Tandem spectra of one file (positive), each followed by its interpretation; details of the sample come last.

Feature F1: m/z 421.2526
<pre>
70.0653(40%) = C4H8N+
72.0809(35%) = C4H10N+
84.0808(17%) = C5H10N+
86.0964(61%) = C5H12N+
116.0705(18%) = C5H10NO2+
120.0806(30%) = C8H10N+
150.0913(32%) = C9H12NO+
160.1331(26%) = C8H18NO2+
164.1068(15%) = C10H14NO+
180.1018(12%) = C10H14NO2+
182.1173(14%) = C10H16NO2+
198.1124(11%) = C10H16NO3+
212.1277(9%) = C11H18NO3+
216.1228(32%) = C10H18NO4+
230.1388(9%) = C11H20NO4+
238.1438(18%)
259.2011(14%) = C13H27N2O3+
263.1747(11%)
286.1642(11%) = C14H24NO5+
337.2116(100%) = C18H29N2O4+
367.2225(18%) = C19H31N2O5+
385.2330(42%) = C19H33N2O6+
</pre>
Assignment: Likely formula C19H36N2O8 ([M+H]+, ion C19H37N2O8+). RT 188 s.

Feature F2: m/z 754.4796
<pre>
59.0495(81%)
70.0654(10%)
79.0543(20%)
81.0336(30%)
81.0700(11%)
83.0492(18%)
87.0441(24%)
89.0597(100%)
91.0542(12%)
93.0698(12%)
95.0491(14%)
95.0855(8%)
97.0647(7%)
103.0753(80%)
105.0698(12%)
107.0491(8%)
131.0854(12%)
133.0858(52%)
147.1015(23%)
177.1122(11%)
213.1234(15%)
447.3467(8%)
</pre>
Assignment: Fragments with one fitting formula: 131.0854 C10H11+, 105.0698 C8H9+, 95.0855 C7H11+, 93.0698 C7H9+, 91.0542 C7H7+, 89.0597 C4H9O2+, 87.0441 C4H7O2+, 81.0700 C6H9+, 81.0336 C5H5O+, 79.0543 C6H7+, 70.0654 C4H8N+, 59.0495 C3H7O+. No formula scored well. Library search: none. RT 210 s.

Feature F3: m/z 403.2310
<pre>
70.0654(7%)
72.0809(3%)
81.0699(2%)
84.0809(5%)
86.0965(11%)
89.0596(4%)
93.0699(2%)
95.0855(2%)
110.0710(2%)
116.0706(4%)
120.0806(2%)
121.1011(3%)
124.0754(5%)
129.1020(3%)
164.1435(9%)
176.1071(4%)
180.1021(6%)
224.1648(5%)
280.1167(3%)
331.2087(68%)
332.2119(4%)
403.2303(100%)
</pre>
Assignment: Fragments with one fitting formula: 164.1435 C11H18N+, 116.0706 C5H10NO2+, 89.0596 C4H9O2+, 86.0965 C5H12N+, 84.0809 C5H10N+, 70.0654 C4H8N+. No formula scored well. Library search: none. RT 231 s.

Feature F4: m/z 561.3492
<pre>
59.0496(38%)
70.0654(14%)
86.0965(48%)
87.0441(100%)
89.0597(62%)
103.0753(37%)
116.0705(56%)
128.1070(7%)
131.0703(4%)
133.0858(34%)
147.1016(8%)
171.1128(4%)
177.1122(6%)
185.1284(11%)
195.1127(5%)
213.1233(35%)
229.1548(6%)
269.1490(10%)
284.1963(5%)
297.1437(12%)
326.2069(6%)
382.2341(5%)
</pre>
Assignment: Fragments with one fitting formula: 147.1016 C7H15O3+, 116.0705 C5H10NO2+, 89.0597 C4H9O2+, 87.0441 C4H7O2+, 86.0965 C5H12N+, 70.0654 C4H8N+, 59.0496 C3H7O+. Formula candidates: C26H49N4O9+ 0.11. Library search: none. RT 193 s.

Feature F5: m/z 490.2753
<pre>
59.0495(17%) = C3H7O+
70.0653(23%) = C4H8N+
72.0809(56%) = C4H10N+
86.0964(46%) = C5H12N+
89.0596(32%) = C4H9O2+
103.0752(24%) = C5H11O2+
114.0912(47%) = C6H12NO+
116.0704(100%) = C5H10NO2+
128.1068(15%) = C7H14NO+
133.0857(18%)
181.1696(23%) = C11H21N2+
185.1646(19%) = C10H21N2O+
198.1120(11%) = C10H16NO3+
209.1645(24%) = C12H21N2O+
212.1278(16%) = C11H18NO3+
216.1229(14%) = C10H18NO4+
227.1752(63%) = C12H23N2O2+
237.1594(42%) = C13H21N2O2+
255.1696(40%) = C13H23N2O3+
263.1748(23%) = C15H23N2O2+
291.1693(14%)
311.1956(16%) = C16H27N2O4+
</pre>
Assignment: Likely formula C22H39N3O9 ([M+H]+, ion C22H40N3O9+). Likely class: Carboxylic acids and derivatives. RT 183 s.

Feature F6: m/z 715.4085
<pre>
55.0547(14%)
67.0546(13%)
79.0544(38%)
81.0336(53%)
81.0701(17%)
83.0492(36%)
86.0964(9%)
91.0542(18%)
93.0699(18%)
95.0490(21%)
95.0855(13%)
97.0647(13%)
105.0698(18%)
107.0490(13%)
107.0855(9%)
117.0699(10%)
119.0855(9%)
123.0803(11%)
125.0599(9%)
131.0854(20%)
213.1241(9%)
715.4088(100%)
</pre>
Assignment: Fragments with one fitting formula: 131.0854 C10H11+, 125.0599 C7H9O2+, 119.0855 C9H11+, 117.0699 C9H9+, 107.0855 C8H11+, 105.0698 C8H9+, 95.0855 C7H11+, 93.0699 C7H9+, 91.0542 C7H7+, 86.0964 C5H12N+, 83.0492 C5H7O+, 81.0701 C6H9+, 81.0336 C5H5O+, 79.0544 C6H7+, 67.0546 C5H7+, 55.0547 C4H7+. No formula scored well. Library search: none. RT 207 s.

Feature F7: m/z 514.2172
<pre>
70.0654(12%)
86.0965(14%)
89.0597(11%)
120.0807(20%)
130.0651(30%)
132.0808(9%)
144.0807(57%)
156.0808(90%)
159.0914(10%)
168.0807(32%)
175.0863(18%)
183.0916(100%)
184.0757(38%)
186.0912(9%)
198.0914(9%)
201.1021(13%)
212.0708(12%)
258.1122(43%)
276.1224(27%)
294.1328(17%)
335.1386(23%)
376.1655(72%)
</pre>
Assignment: Fragments with one fitting formula: 159.0914 C10H11N2+, 156.0808 C11H10N+, 144.0807 C10H10N+, 132.0808 C9H10N+, 130.0651 C9H8N+, 120.0807 C8H10N+, 89.0597 C4H9O2+, 86.0965 C5H12N+, 70.0654 C4H8N+. No formula scored well. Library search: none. RT 198 s.

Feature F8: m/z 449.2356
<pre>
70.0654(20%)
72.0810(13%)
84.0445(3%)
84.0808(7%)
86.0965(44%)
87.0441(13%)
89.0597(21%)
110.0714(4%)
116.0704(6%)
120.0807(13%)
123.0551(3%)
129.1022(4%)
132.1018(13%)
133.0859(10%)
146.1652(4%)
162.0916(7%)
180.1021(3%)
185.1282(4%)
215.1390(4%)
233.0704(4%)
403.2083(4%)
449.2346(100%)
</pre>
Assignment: Fragments with one fitting formula: 146.1652 C7H20N3+, 120.0807 C8H10N+, 116.0704 C5H10NO2+, 89.0597 C4H9O2+, 87.0441 C4H7O2+, 86.0965 C5H12N+, 84.0808 C5H10N+, 84.0445 C4H6NO+, 72.0810 C4H10N+, 70.0654 C4H8N+. No formula scored well. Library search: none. RT 197 s.

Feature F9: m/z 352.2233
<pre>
69.0701(4%) = C5H9+
70.0654(6%) = C4H8N+
72.0810(4%)
84.0808(4%) = C5H10N+
86.0965(8%) = C5H12N+
89.0596(4%)
107.0603(22%) = C6H7N2+
120.0806(5%) = C8H10N+
130.0652(6%) = C9H8N+
132.0807(4%) = C9H10N+
144.0808(7%) = C10H10N+
159.0917(16%) = C10H11N2+
170.0601(4%)
175.1229(62%) = C11H15N2+
176.1297(5%)
177.1385(11%) = C11H17N2+
193.1333(15%) = C11H17N2O+
288.2064(9%) = C17H26N3O+
334.2120(100%) = C18H28N3O3+
335.1388(5%)
335.2153(8%)
352.2227(36%) = C18H30N3O4+ (precursor)
</pre>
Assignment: Likely formula C18H29N3O4 ([M+H]+, ion C18H30N3O4+). Likely class: Carboxylic acids and derivatives. A better scan would help confirm this. RT 197 s.

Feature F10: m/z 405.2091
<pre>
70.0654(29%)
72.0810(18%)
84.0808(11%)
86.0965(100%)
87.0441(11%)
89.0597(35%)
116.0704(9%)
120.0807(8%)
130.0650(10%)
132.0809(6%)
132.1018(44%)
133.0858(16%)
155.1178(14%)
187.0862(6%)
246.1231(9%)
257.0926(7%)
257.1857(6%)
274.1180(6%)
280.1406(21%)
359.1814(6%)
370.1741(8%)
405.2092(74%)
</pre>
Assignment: Fragments with one fitting formula: 132.0809 C9H10N+, 130.0650 C9H8N+, 120.0807 C8H10N+, 116.0704 C5H10NO2+, 89.0597 C4H9O2+, 87.0441 C4H7O2+, 86.0965 C5H12N+, 84.0808 C5H10N+, 72.0810 C4H10N+, 70.0654 C4H8N+. No formula scored well. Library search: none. RT 190 s.

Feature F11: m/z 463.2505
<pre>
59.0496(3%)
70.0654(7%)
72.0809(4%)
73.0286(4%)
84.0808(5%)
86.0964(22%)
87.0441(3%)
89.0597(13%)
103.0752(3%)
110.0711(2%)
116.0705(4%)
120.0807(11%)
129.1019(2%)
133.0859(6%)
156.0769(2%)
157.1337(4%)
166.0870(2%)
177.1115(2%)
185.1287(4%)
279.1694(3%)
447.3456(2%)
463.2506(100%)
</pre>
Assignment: Fragments with one fitting formula: 166.0870 C9H12NO2+, 157.1337 C8H17N2O+, 120.0807 C8H10N+, 116.0705 C5H10NO2+, 89.0597 C4H9O2+, 87.0441 C4H7O2+, 86.0964 C5H12N+, 84.0808 C5H10N+, 73.0286 C3H5O2+, 72.0809 C4H10N+, 70.0654 C4H8N+, 59.0496 C3H7O+. Formula candidates: C18H35N6O8+ 0.08. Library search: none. RT 219 s.

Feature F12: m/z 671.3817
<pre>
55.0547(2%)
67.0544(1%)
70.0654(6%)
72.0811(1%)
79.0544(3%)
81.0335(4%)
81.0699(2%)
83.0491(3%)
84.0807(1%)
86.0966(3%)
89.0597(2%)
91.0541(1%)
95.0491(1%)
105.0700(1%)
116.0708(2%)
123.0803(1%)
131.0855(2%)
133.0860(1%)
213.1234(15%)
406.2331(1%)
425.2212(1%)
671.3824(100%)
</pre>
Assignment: Fragments with one fitting formula: 131.0855 C10H11+, 116.0708 C5H10NO2+, 105.0700 C8H9+, 91.0541 C7H7+, 89.0597 C4H9O2+, 86.0966 C5H12N+, 81.0699 C6H9+, 79.0544 C6H7+, 72.0811 C4H10N+, 70.0654 C4H8N+, 55.0547 C4H7+. No formula scored well. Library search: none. RT 202 s.

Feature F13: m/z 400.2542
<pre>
59.0495(6%) = C3H7O+
70.0654(25%)
72.0810(28%)
73.0286(5%) = C3H5O2+
84.0808(9%)
86.0964(48%)
87.0441(41%) = C4H7O2+
89.0596(20%) = C4H9O2+
101.0596(100%) = C5H9O2+
103.0753(5%) = C5H11O2+
116.0705(13%)
129.1021(13%)
133.0859(11%)
143.1178(7%)
171.1127(5%)
229.0920(7%) = C7H17O8+
245.1858(5%)
247.1015(5%)
337.1581(5%)
359.0907(7%)
378.1565(5%)
383.1646(22%)
</pre>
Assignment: Ion formula probably C17H38NO9+. A better scan would help confirm this. RT 190 s.

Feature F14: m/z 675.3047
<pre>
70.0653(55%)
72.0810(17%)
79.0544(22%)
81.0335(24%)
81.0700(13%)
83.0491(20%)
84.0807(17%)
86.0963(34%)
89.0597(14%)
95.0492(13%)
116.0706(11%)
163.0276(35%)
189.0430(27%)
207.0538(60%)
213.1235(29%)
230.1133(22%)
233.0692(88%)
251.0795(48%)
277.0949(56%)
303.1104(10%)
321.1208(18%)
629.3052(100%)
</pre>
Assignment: Fragments with one fitting formula: 116.0706 C5H10NO2+, 89.0597 C4H9O2+, 86.0963 C5H12N+, 84.0807 C5H10N+, 81.0700 C6H9+, 79.0544 C6H7+, 72.0810 C4H10N+, 70.0653 C4H8N+. No formula scored well. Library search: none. RT 183 s.

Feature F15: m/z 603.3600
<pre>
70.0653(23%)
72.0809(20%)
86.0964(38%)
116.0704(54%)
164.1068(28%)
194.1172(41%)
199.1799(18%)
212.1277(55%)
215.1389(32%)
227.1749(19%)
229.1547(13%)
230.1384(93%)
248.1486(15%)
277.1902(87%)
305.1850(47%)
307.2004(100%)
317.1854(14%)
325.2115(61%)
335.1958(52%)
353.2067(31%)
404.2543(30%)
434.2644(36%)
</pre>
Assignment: Fragments with one fitting formula: 116.0704 C5H10NO2+, 86.0964 C5H12N+, 72.0809 C4H10N+, 70.0653 C4H8N+. No formula scored well. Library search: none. RT 185 s.

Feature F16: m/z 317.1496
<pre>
69.0701(5%) = C5H9+
70.0654(21%) = C4H8N+
72.0810(9%) = C4H10N+
81.0700(5%) = C6H9+
84.0808(16%) = C5H10N+
86.0964(26%) = C5H12N+
87.0441(34%) = C4H7O2+
110.0711(4%)
116.0706(7%) = C5H10NO2+
120.0809(7%) = C8H10N+
129.1022(9%) = C6H13N2O+
130.1229(6%) = C7H16NO+
134.0601(5%) = C8H8NO+
152.0708(7%) = C8H10NO2+
229.1335(100%) = C14H17N2O+
230.1371(6%)
255.1490(11%) = C16H19N2O+
257.1280(41%) = C15H17N2O2+
271.1438(40%) = C16H19N2O2+
289.1541(53%) = C16H21N2O3+
299.1383(33%) = C17H19N2O3+
317.1500(31%) = C17H21N2O4+ (precursor)
</pre>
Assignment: Likely formula C17H20N2O4 ([M+H]+, ion C17H21N2O4+). RT 224 s.

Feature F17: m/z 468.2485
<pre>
70.0654(4%)
73.0286(2%)
84.0809(4%) = C5H10N+
86.0965(4%)
87.0441(2%)
89.0597(8%)
110.0713(6%) = C5H8N3+
120.0807(3%)
121.0887(2%)
133.0857(4%)
156.0767(5%) = C6H10N3O2+
271.1436(4%) = C16H19N2O2+
285.1593(17%) = C17H21N2O2+
343.1652(17%) = C19H23N2O4+
344.1731(100%) = C19H24N2O4+•
345.1767(10%)
468.2488(21%) = C26H34N3O5+ (precursor)
</pre>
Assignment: Ion formula probably C26H34N3O5+. A better scan would help confirm this. RT 223 s.

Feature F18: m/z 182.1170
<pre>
69.0701(16%) = C5H9+
72.0810(5%) = C4H10N+
72.9372(11%)
84.0443(19%) = C4H6NO+
98.0599(19%) = C5H8NO+
98.9839(8%)
108.0442(9%) = C6H6NO+
113.9635(82%)
114.0548(46%) = C5H8NO2+
122.0598(8%) = C7H8NO+
122.0963(6%) = C8H12N+
126.0548(100%) = C6H8NO2+
131.9740(36%)
136.0755(52%) = C8H10NO+
140.0704(34%) = C7H10NO2+
140.1067(10%) = C8H14NO+
141.9584(16%)
159.9690(15%)
164.0704(46%)
164.1067(10%) = C10H14NO+
176.9806(17%)
182.1173(75%) = C10H16NO2+ (precursor)
</pre>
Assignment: Likely formula C10H15NO2 ([M+H]+, ion C10H16NO2+). A better scan would help confirm this. RT 186 s.

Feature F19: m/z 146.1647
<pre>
58.0655(7%) = C3H8N+
72.0446(3%)
72.0809(100%) = C4H10N+
73.0842(2%)
75.0918(8%) = C3H11N2+
81.0335(3%)
83.0492(2%)
84.0807(13%)
84.9597(5%)
86.0964(18%) = C5H12N+
99.0439(6%)
100.0755(2%)
112.1119(30%)
118.0649(13%)
122.0190(2%)
123.9642(3%)
128.1068(11%)
129.1384(14%) = C7H17N2+
130.0861(2%)
146.1650(11%) = C7H20N3+ (precursor)
</pre>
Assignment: [M+H]+ of C7H19N3; best candidate, uncertain: spermidine, NCCCCNCCCN. Likely class: Organonitrogen compounds. A better scan would help confirm this. RT 186 s.
Candidates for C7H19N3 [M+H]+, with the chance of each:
  spermidine, NCCCCNCCCN, p=0.63
  not listed, p=0.37

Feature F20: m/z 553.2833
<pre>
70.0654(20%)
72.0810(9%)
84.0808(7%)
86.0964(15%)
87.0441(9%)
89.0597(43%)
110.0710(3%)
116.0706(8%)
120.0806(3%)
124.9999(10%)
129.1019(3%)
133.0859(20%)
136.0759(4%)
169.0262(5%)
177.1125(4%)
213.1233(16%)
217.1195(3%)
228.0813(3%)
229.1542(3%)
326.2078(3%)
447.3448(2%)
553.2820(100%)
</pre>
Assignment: Fragments with one fitting formula: 136.0759 C8H10NO+, 120.0806 C8H10N+, 116.0706 C5H10NO2+, 110.0710 C5H8N3+, 89.0597 C4H9O2+, 87.0441 C4H7O2+, 86.0964 C5H12N+, 84.0808 C5H10N+, 72.0810 C4H10N+, 70.0654 C4H8N+. No formula scored well. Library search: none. RT 189 s.

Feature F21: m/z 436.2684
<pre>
55.0547(2%)
67.0545(2%)
71.0858(5%) = C5H11+
79.0543(2%)
81.0699(3%)
83.0856(3%)
93.0698(3%)
95.0855(3%)
97.1011(7%) = C7H13+
99.0804(5%) = C6H11O+
107.0854(3%)
123.0552(12%)
124.0392(100%)
125.0960(7%) = C8H13O+
135.1167(4%) = C10H15+
189.1120(5%) = C9H17O4+
436.2698(12%) = C24H38NO6+ (precursor)
</pre>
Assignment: Ion formula probably C24H38NO6+. The call may need more than this one scan. RT 241 s.

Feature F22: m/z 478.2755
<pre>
70.0653(6%) = C4H8N+
86.0964(84%) = C5H12N+
89.0596(7%) = C4H9O2+
120.0807(3%)
128.1069(100%) = C7H14NO+
156.0655(3%)
164.1068(4%) = C10H14NO+
195.1853(4%)
199.1803(16%) = C11H23N2O+
203.1389(9%) = C9H19N2O3+
212.1279(15%) = C11H18NO3+
213.1960(4%) = C12H25N2O+
223.1802(3%)
227.1753(9%) = C12H23N2O2+
230.1386(9%) = C11H20NO4+
241.1909(57%) = C13H25N2O2+
248.1489(4%) = C11H22NO5+
251.1749(5%) = C14H23N2O2+
269.1855(30%) = C14H25N2O3+
277.1903(5%)
325.2117(10%) = C17H29N2O4+
358.2334(12%) = C17H32N3O5+
</pre>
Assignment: Likely formula C21H39N3O9 ([M+H]+, ion C21H40N3O9+). RT 197 s.

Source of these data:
Source: Homo sapiens
MS platform: Q Exactive
Study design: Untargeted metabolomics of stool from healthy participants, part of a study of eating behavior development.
Extract: ethanol-water (9:1)
Material: stool
Method: C18 RP-UHPLC, Q Exactive, positive mode
Clinical group: healthy
Dataset: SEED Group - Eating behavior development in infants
